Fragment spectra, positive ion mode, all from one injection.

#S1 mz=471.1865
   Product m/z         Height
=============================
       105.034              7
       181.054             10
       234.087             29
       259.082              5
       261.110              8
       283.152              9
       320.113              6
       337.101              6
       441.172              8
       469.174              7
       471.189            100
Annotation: Likely formula C20H32O11 ([M+Na]+, ion C20H32NaO11+). This scan alone may not settle the call. RT = 2.8 min.
Annotated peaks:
  105.034 = C7H5O+
  261.110 = C13H18NaO4+
  441.172 = C19H30NaO10+ loss of CH2O
  471.189 = C20H32NaO11+ precursor
Structure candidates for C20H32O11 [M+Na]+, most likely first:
  COc1cc(OC(CO)COC2OC(CO)C(O)C(O)C2O)c(OC)cc1CCCO (25%)
  COc1cc(CCCO)cc(OC)c1OC(CO)COC1OC(CO)C(O)C(O)C1O (in silico) (11%)
  not listed (64%)

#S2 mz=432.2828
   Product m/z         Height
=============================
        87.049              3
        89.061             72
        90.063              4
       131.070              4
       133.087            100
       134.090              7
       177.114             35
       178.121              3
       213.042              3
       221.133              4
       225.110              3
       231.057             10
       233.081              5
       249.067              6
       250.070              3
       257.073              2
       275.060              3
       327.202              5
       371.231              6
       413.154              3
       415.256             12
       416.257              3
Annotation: [M+NH4]+ of C18H38O10, probably Nonaethylene glycol, OCCOCCOCCOCCOCCOCCOCCOCCOCCO. Likely class: Organooxygen compounds. RT = 3.0 min.
Annotated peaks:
  89.061 = C4H9O2+ from *CCOCCO
  133.087 = C6H13O3+ from *CCOCCOCCO
  177.114 = C8H17O4+ from *CCOCCOCCOCCO
  221.133 = C17H17+
  327.202 = C14H31O8+ from *OCCOCCOCCOCCOCCOCCOCCO
  371.231 = C16H35O9+ from *OCCOCCOCCOCCOCCOCCOCCOCCO
  415.256 = C18H39O10+ loss of NH3
Structure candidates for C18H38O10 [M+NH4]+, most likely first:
  Nonaethylene glycol, OCCOCCOCCOCCOCCOCCOCCOCCOCCO (88%)
  not listed (12%)

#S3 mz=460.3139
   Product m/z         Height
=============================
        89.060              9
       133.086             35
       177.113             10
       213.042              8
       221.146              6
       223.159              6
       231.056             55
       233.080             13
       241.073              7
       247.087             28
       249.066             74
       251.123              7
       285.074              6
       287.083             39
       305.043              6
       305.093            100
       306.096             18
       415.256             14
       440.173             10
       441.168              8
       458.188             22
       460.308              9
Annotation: Best ion formula, uncertain: C20H46NO10+. This scan alone may not settle the call. Much of the strong signal is not assigned to this ion. RT = 3.0 min

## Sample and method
Source: Homo sapiens
MS platform: maXis
Study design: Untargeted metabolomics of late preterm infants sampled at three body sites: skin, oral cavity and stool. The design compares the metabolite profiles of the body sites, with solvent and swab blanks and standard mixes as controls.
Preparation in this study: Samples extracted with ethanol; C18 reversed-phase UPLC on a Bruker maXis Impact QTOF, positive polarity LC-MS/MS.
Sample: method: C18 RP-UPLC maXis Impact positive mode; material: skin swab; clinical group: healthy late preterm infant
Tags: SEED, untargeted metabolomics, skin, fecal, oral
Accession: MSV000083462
